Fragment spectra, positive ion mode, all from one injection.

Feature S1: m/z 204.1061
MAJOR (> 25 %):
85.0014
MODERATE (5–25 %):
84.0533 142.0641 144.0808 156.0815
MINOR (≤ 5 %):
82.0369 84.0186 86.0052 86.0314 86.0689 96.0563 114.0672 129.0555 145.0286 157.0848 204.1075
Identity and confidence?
No formula scored well. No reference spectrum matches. tR 22 s.

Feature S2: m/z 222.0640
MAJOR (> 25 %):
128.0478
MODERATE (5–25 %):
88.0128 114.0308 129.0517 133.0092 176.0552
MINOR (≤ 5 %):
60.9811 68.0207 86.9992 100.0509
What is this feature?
Ranked ion formulas (unconfirmed): C6H13N3O4P+ (47% of fragment height). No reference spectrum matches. tR 27 s.

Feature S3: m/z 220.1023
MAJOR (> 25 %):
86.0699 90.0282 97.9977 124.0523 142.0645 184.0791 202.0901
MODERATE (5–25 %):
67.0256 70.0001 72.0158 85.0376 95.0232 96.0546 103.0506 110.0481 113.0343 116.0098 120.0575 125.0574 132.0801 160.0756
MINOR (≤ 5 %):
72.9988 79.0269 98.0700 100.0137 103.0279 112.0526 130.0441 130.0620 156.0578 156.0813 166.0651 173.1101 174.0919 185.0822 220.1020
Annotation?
Precursor loses H2O to 202.0901. Low-mass fragments fit 113.0343 C4H5N2O2+. No formula scored well. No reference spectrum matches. tR 37 s.

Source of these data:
Species: Tricholoma murrillianum
Mass spectrometer: impact HD
Material: mushroom fruiting body tissue
Setting: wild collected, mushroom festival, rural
Extract: methanol
Project: Mount Pisgah Mushrooms 2019 Samples
